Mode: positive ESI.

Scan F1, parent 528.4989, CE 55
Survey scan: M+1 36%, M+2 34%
55.0551 60 C4H7+
56.0503 10 C3H6N+
57.0707 40 C4H9+
60.0452 99 C2H6NO+
67.0550 92 C5H7+
69.0707 74 C5H9+
70.0659 55 C4H8N+
71.0863 12 C5H11+
79.0551 19 C6H7+
81.0706 90 C6H9+
83.0862 54 C6H11+
93.0706 15 C7H9+
95.0861 100 C7H11+
97.1018 41 C7H13+
109.1016 41 C8H13+
121.1017 13 C9H13+
149.1331 10 C11H17+
178.0785 9
179.0859 10
206.8386 17
226.2529 29 C15H32N+
238.2533 46 C16H32N+
240.2688 20 C16H34N+
252.2688 16 C17H34N+
256.2640 29 C16H34NO+
270.2792 12
304.8643 10
304.8822 9
Call: Likely the lipid Cer 32:0;O3 (C32H65NO4, [M+H]+). Observed at 16.3 min.

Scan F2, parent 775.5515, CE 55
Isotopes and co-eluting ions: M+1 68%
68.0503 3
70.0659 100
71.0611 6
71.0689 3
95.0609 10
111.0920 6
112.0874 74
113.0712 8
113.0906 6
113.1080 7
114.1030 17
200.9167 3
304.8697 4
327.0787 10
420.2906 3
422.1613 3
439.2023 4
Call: By mass alone: 114.1030 C5H12N3+, 113.1080 C6H13N2+, 113.0712 C5H9N2O+, 112.0874 C5H10N3+, 111.0920 C6H11N2+, 95.0609 C5H7N2+, 71.0611 C3H7N2+, 70.0659 C4H8N+. Often a marker: 70.0659 (proline immonium); isomers are possible. No formula scored well. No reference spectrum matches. Observed at 16.3 min.

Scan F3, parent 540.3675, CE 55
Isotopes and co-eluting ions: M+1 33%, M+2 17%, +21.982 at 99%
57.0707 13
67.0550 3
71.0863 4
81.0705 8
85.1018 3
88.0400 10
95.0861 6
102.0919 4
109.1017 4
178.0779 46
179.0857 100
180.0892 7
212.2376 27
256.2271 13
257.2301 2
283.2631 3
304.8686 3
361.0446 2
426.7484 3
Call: By mass alone: 95.0861 C7H11+, 88.0400 C3H6NO2+, 81.0705 C6H9+. No formula scored well. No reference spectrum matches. Observed at 16.2 min.

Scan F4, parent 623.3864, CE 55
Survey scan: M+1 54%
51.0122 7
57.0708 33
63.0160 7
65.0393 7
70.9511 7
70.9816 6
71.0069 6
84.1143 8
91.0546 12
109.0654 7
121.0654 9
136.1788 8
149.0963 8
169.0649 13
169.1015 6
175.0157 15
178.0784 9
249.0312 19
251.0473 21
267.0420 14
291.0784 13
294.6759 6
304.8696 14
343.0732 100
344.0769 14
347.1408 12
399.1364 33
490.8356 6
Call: By mass alone: 169.1015 C13H13+, 149.0963 C10H13O+, 121.0654 C8H9O+, 109.0654 C7H9O+, 91.0546 C7H7+, 65.0393 C5H5+. No formula scored well. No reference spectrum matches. Observed at 16.4 min.

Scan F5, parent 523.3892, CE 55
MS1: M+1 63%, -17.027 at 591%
55.0551 15 C4H7+
57.0707 44 C4H9+
62.9310 8
67.0550 30 C5H7+
69.0707 20 C5H9+
70.1040 8
70.9137 10
71.0864 27 C5H11+
81.0706 35 C6H9+
83.0862 9 C6H11+
95.0862 38 C7H11+
109.1015 18 C8H13+
146.8966 9
155.0422 9
178.0780 39 C14H10+•
179.0859 100 C14H11+
180.0891 19
250.2532 12 C17H32N+
254.1584 9
304.8622 11
304.8792 15
321.3179 9
510.8667 9
Call: Best ion formula, uncertain: C33H51N2O3+. This ion alone may not settle the call. Observed at 16.5 min.

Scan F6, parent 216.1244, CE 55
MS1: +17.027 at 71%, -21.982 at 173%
50.0277 24
67.0551 56 C5H7+ loss of C6H7N5
80.0503 26 C5H6N+ loss of C6H8N4
81.0454 28 C4H5N2+ loss of C7H9N3
81.0707 36 C6H9+ loss of C5H5N5
85.0516 41
91.0549 39 C7H7+ loss of C4H7N5
108.0561 41 C5H6N3+ loss of C6H8N2
110.0717 62 C5H8N3+ loss of C6H6N2
122.0715 43 C6H8N3+ loss of C5H6N2
127.0621 26
133.0765 71 C8H9N2+ loss of C3H5N3
134.0717 83 C7H8N3+ loss of C4H6N2
135.0669 62 C6H7N4+ loss of C5H7N
135.0795 25 C7H9N3+•
138.9950 67
148.0872 35 C8H10N3+ loss of C3H4N2
149.0822 29 C7H9N4+ loss of C4H5N
158.0715 78 C9H8N3+ loss of C2H6N2
175.0984 100 C9H11N4+ loss of C2H3N
176.0933 30 C8H10N5+ loss of C3H4
190.0711 24
206.9707 63
Call: Best ion formula, uncertain: C11H14N5+. Observed at 16.3 min.

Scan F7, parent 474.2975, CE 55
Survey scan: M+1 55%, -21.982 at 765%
57.0708 23 C4H9+
73.9482 11
80.0257 9
89.8624 10
92.9273 11
121.8452 9
179.0862 11 C14H11+
233.9965 8
240.1515 10 C17H20O+•
250.0629 13
251.0469 100
273.0729 9
307.1095 13
352.1646 11
Call: Ion C29H41NNaO3+, likely [M+Na]+ of C29H41NO3; structure open. Likely class: Fluorenes. This ion alone may not settle the call. Observed at 16.3 min.

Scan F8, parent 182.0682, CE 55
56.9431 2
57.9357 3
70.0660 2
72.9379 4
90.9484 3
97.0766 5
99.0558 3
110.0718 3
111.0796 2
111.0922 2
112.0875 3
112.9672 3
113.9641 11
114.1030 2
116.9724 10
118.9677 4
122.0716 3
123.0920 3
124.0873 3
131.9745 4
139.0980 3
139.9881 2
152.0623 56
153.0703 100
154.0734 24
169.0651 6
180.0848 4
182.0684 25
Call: Ion C13H9O+, likely [M+H]+ of C13H8O; structure open. The selected precursor is its M+1 isotope peak. Observed at 16.2 min.

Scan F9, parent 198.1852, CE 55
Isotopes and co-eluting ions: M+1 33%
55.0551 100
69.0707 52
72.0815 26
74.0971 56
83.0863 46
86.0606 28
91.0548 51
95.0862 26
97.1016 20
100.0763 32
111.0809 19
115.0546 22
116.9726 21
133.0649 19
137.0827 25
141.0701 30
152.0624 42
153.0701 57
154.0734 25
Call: By mass alone: 111.0809 C7H11O+, 100.0763 C5H10NO+, 97.1016 C7H13+, 95.0862 C7H11+, 86.0606 C4H8NO+, 83.0863 C6H11+, 74.0971 C4H12N+, 72.0815 C4H10N+. No formula scored well. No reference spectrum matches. Observed at 16.3 min.

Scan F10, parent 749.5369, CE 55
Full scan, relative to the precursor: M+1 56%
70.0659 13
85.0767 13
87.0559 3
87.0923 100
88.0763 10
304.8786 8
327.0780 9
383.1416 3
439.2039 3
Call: By mass alone: 88.0763 C4H10NO+, 87.0923 C4H11N2+, 85.0767 C4H9N2+, 70.0659 C4H8N+. Ranked ion formulas (unconfirmed): C39H79N2O7P2+, score 0.11. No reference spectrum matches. Observed at 16.4 min.

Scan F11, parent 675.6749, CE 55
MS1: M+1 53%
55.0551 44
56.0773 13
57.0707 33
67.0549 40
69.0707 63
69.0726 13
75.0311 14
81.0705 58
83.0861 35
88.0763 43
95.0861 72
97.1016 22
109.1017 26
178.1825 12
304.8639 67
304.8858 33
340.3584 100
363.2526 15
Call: By mass alone: 109.1017 C8H13+, 97.1016 C7H13+, 95.0861 C7H11+, 88.0763 C4H10NO+, 83.0861 C6H11+, 81.0705 C6H9+, 67.0549 C5H7+. No formula scored well. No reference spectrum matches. Observed at 16.3 min.

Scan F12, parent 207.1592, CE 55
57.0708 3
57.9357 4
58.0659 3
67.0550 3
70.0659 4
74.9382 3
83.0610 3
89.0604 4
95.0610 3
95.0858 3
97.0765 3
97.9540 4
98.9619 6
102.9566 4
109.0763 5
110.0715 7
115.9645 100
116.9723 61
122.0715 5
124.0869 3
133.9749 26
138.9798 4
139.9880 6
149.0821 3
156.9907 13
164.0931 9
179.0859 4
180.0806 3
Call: Best ion formula, uncertain: C10H23O4+. This spectrum alone may not be enough to confirm it. Some main peaks are unassigned, so the spectrum may be mixed. The spectrum may be mixed. Observed at 16.2 min.

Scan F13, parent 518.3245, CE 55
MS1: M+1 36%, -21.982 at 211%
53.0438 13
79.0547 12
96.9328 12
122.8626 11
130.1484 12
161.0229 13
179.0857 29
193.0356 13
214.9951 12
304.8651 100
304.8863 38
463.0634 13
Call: The ion is C31H45NNaO4+. This ion alone may not settle the call. Some main peaks are unassigned, so the spectrum may be mixed. Observed at 16.4 min.

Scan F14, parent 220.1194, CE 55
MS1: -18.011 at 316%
56.0503 29 C3H6N+ loss of C7H8N4O
57.0707 22 C4H9+ loss of C6H5N5O
67.0549 33 C5H7+ loss of C5H7N5O
68.0502 37 C4H6N+ loss of C6H8N4O
79.0549 39 C6H7+ loss of C4H7N5O
81.0705 52 C6H9+ loss of C4H5N5O
93.0704 46 C7H9+ loss of C3H5N5O
95.0609 37 C5H7N2+ loss of C5H7N3O
95.0861 38 C7H11+ loss of C3H3N5O
97.0764 43 C5H9N2+ loss of C5H5N3O
107.0606 31 C6H7N2+ loss of C4H7N3O
107.0858 46
109.0765 46 C6H9N2+ loss of C4H5N3O
109.1014 24
110.0719 36 C5H8N3+ loss of C5H6N2O
111.0921 23 C6H11N2+ loss of C4H3N3O
112.0873 31 C5H10N3+ loss of C5H4N2O
121.1015 40
122.0717 40 C6H8N3+ loss of C4H6N2O
133.1017 24
134.0715 27 C7H8N3+ loss of C3H6N2O
136.0870 53 C7H10N3+ loss of C3H4N2O
137.0825 61 C6H9N4+ loss of C4H5NO
138.0901 25 C6H10N4+•
138.1027 24 C7H12N3+ loss of C3H2N2O
161.0818 36
179.0928 23 C8H11N4O+ loss of C2H3N
203.1431 100
Call: The ion is C10H14N5O+. This ion alone may not settle the call. Observed at 16.3 min.

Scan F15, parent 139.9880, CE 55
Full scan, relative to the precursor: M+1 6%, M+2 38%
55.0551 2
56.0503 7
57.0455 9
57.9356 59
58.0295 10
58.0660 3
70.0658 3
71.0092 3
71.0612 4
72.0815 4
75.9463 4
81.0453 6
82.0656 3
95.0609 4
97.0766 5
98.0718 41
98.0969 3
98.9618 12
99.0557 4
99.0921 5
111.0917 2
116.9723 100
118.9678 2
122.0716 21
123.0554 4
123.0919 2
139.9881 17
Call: Reads as nickel adduct ion (NiC4H6N2+). Observed at 16.3 min.

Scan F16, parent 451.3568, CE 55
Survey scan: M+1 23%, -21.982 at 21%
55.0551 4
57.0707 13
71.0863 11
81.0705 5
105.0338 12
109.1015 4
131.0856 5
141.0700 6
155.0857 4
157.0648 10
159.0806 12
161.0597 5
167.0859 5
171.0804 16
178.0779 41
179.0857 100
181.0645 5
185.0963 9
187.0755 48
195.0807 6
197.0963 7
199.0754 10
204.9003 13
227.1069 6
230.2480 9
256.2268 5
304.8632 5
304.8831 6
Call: By mass alone: 141.0700 C11H9+, 81.0705 C6H9+, 71.0863 C5H11+. No formula scored well. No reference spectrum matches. Observed at 16.2 min.

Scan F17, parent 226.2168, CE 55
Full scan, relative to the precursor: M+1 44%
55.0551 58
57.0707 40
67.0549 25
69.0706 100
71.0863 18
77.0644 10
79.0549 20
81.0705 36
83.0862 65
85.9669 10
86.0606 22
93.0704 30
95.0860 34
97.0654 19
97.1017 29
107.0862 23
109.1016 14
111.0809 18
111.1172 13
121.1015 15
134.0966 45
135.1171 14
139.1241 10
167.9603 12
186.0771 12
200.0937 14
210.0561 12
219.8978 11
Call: By mass alone: 111.1172 C8H15+, 111.0809 C7H11O+, 109.1016 C8H13+, 97.1017 C7H13+, 97.0654 C6H9O+, 95.0860 C7H11+, 86.0606 C4H8NO+, 83.0862 C6H11+, 81.0705 C6H9+, 71.0863 C5H11+, 69.0706 C5H9+, 67.0549 C5H7+. No formula scored well. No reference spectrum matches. Observed at 16.3 min.

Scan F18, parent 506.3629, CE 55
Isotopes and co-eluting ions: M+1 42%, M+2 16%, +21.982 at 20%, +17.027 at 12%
55.0551 3
57.0707 3
67.0551 3
69.0707 3
70.0658 2
81.0706 5 C6H9+
83.0862 2
95.0860 4
178.0779 59 C14H10+•
179.0858 100 C14H11+
180.0888 7
266.2846 7 C18H36N+
284.2951 2
304.8744 5
Call: Best ion formula, uncertain: C33H48NO3+. Observed at 16.3 min.

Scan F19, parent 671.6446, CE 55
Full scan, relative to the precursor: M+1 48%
55.0551 60 C4H7+
57.0708 27 C4H9+
67.0550 80 C5H7+
69.0706 78 C5H9+
71.0863 9 C5H11+
79.0549 18 C6H7+
81.0706 100 C6H9+
83.0862 44 C6H11+
91.0548 18 C7H7+
93.0703 28 C7H9+
95.0861 90 C7H11+
96.0893 8
97.1018 30 C7H13+
105.0704 20 C8H9+
107.0859 16 C8H11+
109.1016 41 C8H13+
111.0810 9 C7H11O+
114.0917 8 C6H12NO+
119.0858 31 C9H11+
121.1015 21 C9H13+
123.1171 18 C9H15+
133.1012 11 C10H13+
135.1171 11 C10H15+
137.1322 8 C10H17+
149.1329 7 C11H17+
161.1326 8 C12H17+
304.8614 18
304.8835 22
Call: Tentatively the lipid FA 22:2 amide (C22H41NO, [2M+H]+). This ion alone may not settle the call. Observed at 16.4 min.

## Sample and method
Organism: Bacteroides thetaiotaomicron
MS platform: Thermo Q-Exactive HF
Study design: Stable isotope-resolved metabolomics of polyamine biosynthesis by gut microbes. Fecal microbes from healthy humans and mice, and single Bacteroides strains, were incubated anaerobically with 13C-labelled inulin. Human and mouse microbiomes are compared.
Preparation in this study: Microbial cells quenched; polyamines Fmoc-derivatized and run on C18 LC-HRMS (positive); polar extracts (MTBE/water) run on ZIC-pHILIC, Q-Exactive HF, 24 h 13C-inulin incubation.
Sample metadata: time: 24 h; method: Fmoc-derivatization-LC-HRMS; material: microbial cells; strain: ATCC 29148; treatment: 13C-labelled inulin tracer
Title: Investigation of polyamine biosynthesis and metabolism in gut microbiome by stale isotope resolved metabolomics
